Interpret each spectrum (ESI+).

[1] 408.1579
mass=129.105, height=34
mass=157.089, height=24 C11H11N+•
mass=170.097, height=100
mass=171.104, height=45
mass=172.076, height=32 C11H10NO+
mass=174.092, height=53 C11H12NO+
mass=186.092, height=58 C12H12NO+
mass=202.086, height=11 C12H12NO2+
mass=234.059, height=31 C12H12NO2S+
mass=251.074, height=8 C13H15O3S+
mass=252.069, height=17
mass=263.070, height=11
mass=394.141, height=8
mass=408.161, height=11 C19H26N3O5S+ (precursor)
-> Best ion formula, uncertain: C19H26N3O5S+. (p = 0.53). RT = 20.0 min

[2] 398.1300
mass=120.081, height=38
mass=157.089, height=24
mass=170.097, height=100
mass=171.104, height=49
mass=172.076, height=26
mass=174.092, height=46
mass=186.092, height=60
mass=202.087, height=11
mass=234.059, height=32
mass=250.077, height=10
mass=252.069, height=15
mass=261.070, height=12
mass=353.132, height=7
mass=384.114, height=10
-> Small ions: 120.081 C8H10N+. Possible markers: 120.081 (phenylalanine immonium). RT = 20.0 min

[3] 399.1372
mass=120.081, height=33 C8H10N+
mass=157.089, height=36 C11H11N+•
mass=170.097, height=100
mass=171.104, height=30
mass=172.076, height=49 C11H10NO+
mass=174.092, height=44 C11H12NO+
mass=186.092, height=27 C12H12NO+
mass=202.087, height=12 C12H12NO2+
mass=234.058, height=19 C12H12NO2S+
mass=236.061, height=8
mass=247.054, height=9 C12H11N2O2S+
mass=252.069, height=13
mass=384.114, height=8
mass=399.138, height=28 C21H23N2O4S+ (precursor)
-> [M+H]+ of C21H22N2O4S; best candidate, uncertain: CN(C)c1cccc2c(S(=O)(=O)NC(Cc3ccccc3)C(=O)O)cccc12. (p = 0.56). RT = 20.0 min.
Chance of each structure for C21H22N2O4S [M+H]+: CN(C)c1cccc2c(S(=O)(=O)NC(Cc3ccccc3)C(=O)O)cccc12, p=0.56 | not listed, p=0.44

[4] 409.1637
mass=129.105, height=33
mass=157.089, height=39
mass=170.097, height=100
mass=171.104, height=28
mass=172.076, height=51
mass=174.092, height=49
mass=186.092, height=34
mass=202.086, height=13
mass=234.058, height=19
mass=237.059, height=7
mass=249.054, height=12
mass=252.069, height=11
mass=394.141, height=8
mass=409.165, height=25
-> Small ions: 174.092 C11H12NO+, 172.076 C11H10NO+. RT = 20.0 min

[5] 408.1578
mass=129.105, height=34
mass=157.089, height=26 C11H11N+•
mass=170.097, height=100
mass=171.104, height=45
mass=172.076, height=30 C11H10NO+
mass=174.092, height=46 C11H12NO+
mass=186.092, height=54 C12H12NO+
mass=202.087, height=9 C12H12NO2+
mass=234.059, height=28 C12H12NO2S+
mass=251.075, height=8 C13H15O3S+
mass=252.069, height=16
mass=263.070, height=11 C9H15N2O5S+
mass=394.142, height=9
mass=408.161, height=10 C19H26N3O5S+ (precursor)
-> Best ion formula, uncertain: C19H26N3O5S+. (p = 0.53). RT = 20.0 min

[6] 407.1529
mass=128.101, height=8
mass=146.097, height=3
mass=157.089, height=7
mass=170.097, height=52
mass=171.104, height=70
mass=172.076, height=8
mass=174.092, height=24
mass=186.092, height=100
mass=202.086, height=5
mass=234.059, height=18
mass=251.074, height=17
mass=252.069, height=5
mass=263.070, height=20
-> Small ions: 172.076 C11H10NO+. RT = 20.0 min

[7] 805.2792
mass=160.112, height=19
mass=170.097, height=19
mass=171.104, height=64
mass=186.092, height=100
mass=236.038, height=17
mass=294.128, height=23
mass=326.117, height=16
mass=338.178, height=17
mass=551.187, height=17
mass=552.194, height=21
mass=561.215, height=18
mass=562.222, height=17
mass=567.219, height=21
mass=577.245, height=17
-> Small ions: 160.112 C11H14N+. RT = 20.0 min

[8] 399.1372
mass=120.081, height=37 C8H10N+
mass=157.089, height=39 C11H11N+•
mass=170.097, height=100
mass=171.104, height=29
mass=172.076, height=49 C11H10NO+
mass=174.092, height=50 C11H12NO+
mass=186.092, height=32 C12H12NO+
mass=202.086, height=13 C12H12NO2+
mass=234.059, height=21 C12H12NO2S+
mass=236.061, height=7
mass=247.054, height=9 C12H11N2O2S+
mass=252.069, height=14
mass=384.115, height=7
mass=399.138, height=25 C21H23N2O4S+ (precursor)
-> [M+H]+ of C21H22N2O4S; best candidate, uncertain: CN(C)c1cccc2c(S(=O)(=O)NC(Cc3ccccc3)C(=O)O)cccc12. (p = 0.56). RT = 20.0 min.
Chance of each structure for C21H22N2O4S [M+H]+: CN(C)c1cccc2c(S(=O)(=O)NC(Cc3ccccc3)C(=O)O)cccc12, p=0.56 | not listed, p=0.44

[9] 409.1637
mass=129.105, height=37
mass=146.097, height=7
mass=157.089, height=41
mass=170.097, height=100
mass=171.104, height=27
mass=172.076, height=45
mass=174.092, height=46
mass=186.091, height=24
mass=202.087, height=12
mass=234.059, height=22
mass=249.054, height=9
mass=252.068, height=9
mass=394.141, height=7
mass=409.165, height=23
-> Small ions: 172.076 C11H10NO+, 146.097 C10H12N+. RT = 20.0 min

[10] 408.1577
mass=129.105, height=33
mass=157.089, height=23 C11H11N+•
mass=170.097, height=100
mass=171.104, height=46
mass=172.076, height=32 C11H10NO+
mass=174.092, height=51 C11H12NO+
mass=186.092, height=57 C12H12NO+
mass=202.086, height=10 C12H12NO2+
mass=234.059, height=33 C12H12NO2S+
mass=251.074, height=8 C13H15O3S+
mass=252.069, height=15
mass=263.070, height=11 C9H15N2O5S+
mass=394.142, height=8
mass=408.161, height=10 C19H26N3O5S+ (precursor)
-> Best ion formula, uncertain: C19H26N3O5S+. (p = 0.53). RT = 20.0 min

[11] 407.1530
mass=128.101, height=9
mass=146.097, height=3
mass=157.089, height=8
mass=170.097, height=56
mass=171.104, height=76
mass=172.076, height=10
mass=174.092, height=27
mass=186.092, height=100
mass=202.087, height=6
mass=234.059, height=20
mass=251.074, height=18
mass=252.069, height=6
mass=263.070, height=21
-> Small ions: 172.076 C11H10NO+. RT = 20.0 min

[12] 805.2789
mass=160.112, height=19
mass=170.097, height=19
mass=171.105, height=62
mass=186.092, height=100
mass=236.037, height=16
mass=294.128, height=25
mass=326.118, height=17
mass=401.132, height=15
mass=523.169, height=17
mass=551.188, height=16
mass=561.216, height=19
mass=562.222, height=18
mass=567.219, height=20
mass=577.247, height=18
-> Small ions: 160.112 C11H14N+. RT = 20.0 min

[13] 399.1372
mass=120.081, height=36 C8H10N+
mass=157.089, height=35 C11H11N+•
mass=170.097, height=100
mass=171.104, height=29
mass=172.076, height=43 C11H10NO+
mass=174.092, height=46 C11H12NO+
mass=186.092, height=25 C12H12NO+
mass=202.087, height=11 C12H12NO2+
mass=234.059, height=19 C12H12NO2S+
mass=236.062, height=8
mass=247.054, height=9 C12H11N2O2S+
mass=252.069, height=11
mass=384.115, height=7
mass=399.138, height=24 C21H23N2O4S+ (precursor)
-> [M+H]+ of C21H22N2O4S; best candidate, uncertain: CN(C)c1cccc2c(S(=O)(=O)NC(Cc3ccccc3)C(=O)O)cccc12. (p = 0.56). RT = 20.0 min.
Chance of each structure for C21H22N2O4S [M+H]+: CN(C)c1cccc2c(S(=O)(=O)NC(Cc3ccccc3)C(=O)O)cccc12, p=0.56 | not listed, p=0.44

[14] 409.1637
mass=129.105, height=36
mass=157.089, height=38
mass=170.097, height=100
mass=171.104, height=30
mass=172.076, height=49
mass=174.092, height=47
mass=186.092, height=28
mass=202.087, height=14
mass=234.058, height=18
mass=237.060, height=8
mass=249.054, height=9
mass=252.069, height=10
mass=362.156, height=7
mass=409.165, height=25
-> Small ions: 174.092 C11H12NO+, 172.076 C11H10NO+. RT = 20.0 min

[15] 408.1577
mass=129.105, height=33
mass=157.089, height=26 C11H11N+•
mass=170.097, height=100
mass=171.104, height=47
mass=172.076, height=28 C11H10NO+
mass=174.092, height=47 C11H12NO+
mass=186.092, height=61 C12H12NO+
mass=202.087, height=11 C12H12NO2+
mass=234.059, height=29 C12H12NO2S+
mass=251.074, height=9 C13H15O3S+
mass=252.069, height=16
mass=263.070, height=12 C9H15N2O5S+
mass=394.142, height=8
mass=408.161, height=11 C19H26N3O5S+ (precursor)
-> Best ion formula, uncertain: C19H26N3O5S+. (p = 0.53). RT = 20.0 min

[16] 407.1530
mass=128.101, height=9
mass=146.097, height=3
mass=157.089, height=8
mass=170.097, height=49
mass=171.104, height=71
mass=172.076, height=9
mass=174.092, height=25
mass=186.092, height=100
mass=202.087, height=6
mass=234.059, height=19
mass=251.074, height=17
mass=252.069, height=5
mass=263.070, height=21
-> Small ions: 172.076 C11H10NO+. RT = 20.0 min

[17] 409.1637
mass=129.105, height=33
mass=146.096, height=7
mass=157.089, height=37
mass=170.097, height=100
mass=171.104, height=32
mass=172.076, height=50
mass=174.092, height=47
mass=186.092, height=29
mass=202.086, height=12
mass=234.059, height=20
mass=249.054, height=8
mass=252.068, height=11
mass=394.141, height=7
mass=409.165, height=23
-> Small ions: 174.092 C11H12NO+, 172.076 C11H10NO+. RT = 20.0 min

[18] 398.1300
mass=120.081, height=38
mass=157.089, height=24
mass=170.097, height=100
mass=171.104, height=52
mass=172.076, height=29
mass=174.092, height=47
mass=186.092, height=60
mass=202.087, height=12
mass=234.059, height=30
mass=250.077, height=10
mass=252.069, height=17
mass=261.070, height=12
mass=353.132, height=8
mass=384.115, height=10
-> Small ions: 174.092 C11H12NO+, 172.076 C11H10NO+, 120.081 C8H10N+. Possible markers: 120.081 (phenylalanine immonium). RT = 20.0 min

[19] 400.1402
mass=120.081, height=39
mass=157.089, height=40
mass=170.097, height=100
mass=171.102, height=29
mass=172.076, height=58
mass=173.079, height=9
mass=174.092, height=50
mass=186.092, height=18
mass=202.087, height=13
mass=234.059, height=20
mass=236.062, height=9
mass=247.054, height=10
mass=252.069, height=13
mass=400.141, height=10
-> Small ions: 174.092 C11H12NO+, 172.076 C11H10NO+, 120.081 C8H10N+. Possible markers: 120.081 (phenylalanine immonium). RT = 20.0 min

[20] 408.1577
mass=129.105, height=34
mass=157.089, height=26 C11H11N+•
mass=170.097, height=100
mass=171.104, height=44
mass=172.076, height=29 C11H10NO+
mass=174.092, height=48 C11H12NO+
mass=186.092, height=53 C12H12NO+
mass=202.087, height=11 C12H12NO2+
mass=234.059, height=29 C12H12NO2S+
mass=251.074, height=8 C13H15O3S+
mass=252.069, height=15
mass=263.070, height=11 C9H15N2O5S+
mass=394.142, height=8
mass=408.161, height=10 C19H26N3O5S+ (precursor)
-> Best ion formula, uncertain: C19H26N3O5S+. (p = 0.53). RT = 20.0 min

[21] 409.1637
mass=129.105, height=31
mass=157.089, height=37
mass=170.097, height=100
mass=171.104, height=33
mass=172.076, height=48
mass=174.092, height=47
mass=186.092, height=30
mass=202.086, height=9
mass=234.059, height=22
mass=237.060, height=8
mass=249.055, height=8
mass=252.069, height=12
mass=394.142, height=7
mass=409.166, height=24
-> Small ions: 174.092 C11H12NO+, 172.076 C11H10NO+. RT = 20.1 min

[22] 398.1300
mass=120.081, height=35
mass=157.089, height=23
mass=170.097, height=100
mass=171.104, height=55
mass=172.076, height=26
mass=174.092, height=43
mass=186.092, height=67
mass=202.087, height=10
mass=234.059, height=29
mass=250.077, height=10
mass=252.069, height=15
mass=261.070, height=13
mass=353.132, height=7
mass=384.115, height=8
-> Small ions: 174.092 C11H12NO+, 120.081 C8H10N+. Possible markers: 120.081 (phenylalanine immonium). RT = 20.1 min

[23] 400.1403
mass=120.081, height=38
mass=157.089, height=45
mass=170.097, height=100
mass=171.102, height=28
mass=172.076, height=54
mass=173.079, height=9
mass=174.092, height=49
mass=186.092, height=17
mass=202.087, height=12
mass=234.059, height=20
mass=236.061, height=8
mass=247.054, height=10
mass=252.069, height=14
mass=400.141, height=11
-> Small ions: 172.076 C11H10NO+, 120.081 C8H10N+. Possible markers: 120.081 (phenylalanine immonium). RT = 20.1 min

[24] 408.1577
mass=129.105, height=32
mass=157.089, height=24 C11H11N+•
mass=170.097, height=100
mass=171.104, height=49
mass=172.076, height=28 C11H10NO+
mass=174.092, height=44 C11H12NO+
mass=186.092, height=58 C12H12NO+
mass=202.087, height=10 C12H12NO2+
mass=234.059, height=27 C12H12NO2S+
mass=251.075, height=10 C13H15O3S+
mass=252.069, height=16
mass=263.070, height=12 C9H15N2O5S+
mass=394.142, height=8
mass=408.161, height=10 C19H26N3O5S+ (precursor)
-> Best ion formula, uncertain: C19H26N3O5S+. (p = 0.53). RT = 20.1 min

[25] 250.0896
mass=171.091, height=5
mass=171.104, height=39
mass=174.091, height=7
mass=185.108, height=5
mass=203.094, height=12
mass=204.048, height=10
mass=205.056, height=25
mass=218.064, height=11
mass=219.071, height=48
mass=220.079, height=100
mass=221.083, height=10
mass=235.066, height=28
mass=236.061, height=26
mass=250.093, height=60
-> Precursor loses CH2O to 220.079, CH4O to 218.064. RT = 20.1 min

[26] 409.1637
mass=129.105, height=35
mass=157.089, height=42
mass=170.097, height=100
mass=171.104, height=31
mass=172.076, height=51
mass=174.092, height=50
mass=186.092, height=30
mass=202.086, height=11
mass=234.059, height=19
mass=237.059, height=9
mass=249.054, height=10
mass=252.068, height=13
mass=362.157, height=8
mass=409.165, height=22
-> Small ions: 172.076 C11H10NO+. RT = 20.1 min

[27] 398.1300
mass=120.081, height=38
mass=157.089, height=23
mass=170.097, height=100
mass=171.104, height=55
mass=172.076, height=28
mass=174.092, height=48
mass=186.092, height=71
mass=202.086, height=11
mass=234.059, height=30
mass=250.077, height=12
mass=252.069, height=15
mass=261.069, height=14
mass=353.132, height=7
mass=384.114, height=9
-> Small ions: 172.076 C11H10NO+, 120.081 C8H10N+. Possible markers: 120.081 (phenylalanine immonium). RT = 20.1 min

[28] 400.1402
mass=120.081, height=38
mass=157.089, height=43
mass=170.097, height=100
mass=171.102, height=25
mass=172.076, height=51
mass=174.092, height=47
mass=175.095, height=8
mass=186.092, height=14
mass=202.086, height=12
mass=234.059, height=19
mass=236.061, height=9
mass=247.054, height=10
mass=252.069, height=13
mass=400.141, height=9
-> Small ions: 120.081 C8H10N+. Possible markers: 120.081 (phenylalanine immonium). RT = 20.1 min

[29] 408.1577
mass=129.105, height=30
mass=157.089, height=25 C11H11N+•
mass=170.097, height=100
mass=171.104, height=48
mass=172.076, height=26 C11H10NO+
mass=174.092, height=46 C11H12NO+
mass=186.092, height=61 C12H12NO+
mass=202.086, height=11 C12H12NO2+
mass=234.059, height=28 C12H12NO2S+
mass=251.074, height=9 C13H15O3S+
mass=252.069, height=12
mass=263.070, height=13 C9H15N2O5S+
mass=362.156, height=7
mass=408.161, height=9 C19H26N3O5S+ (precursor)
-> Best ion formula, uncertain: C19H26N3O5S+. (p = 0.53). RT = 20.1 min

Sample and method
Source given for the study: environmental samples
Method: amino acid targeted analysis
Material: fracking fluid
Dataset: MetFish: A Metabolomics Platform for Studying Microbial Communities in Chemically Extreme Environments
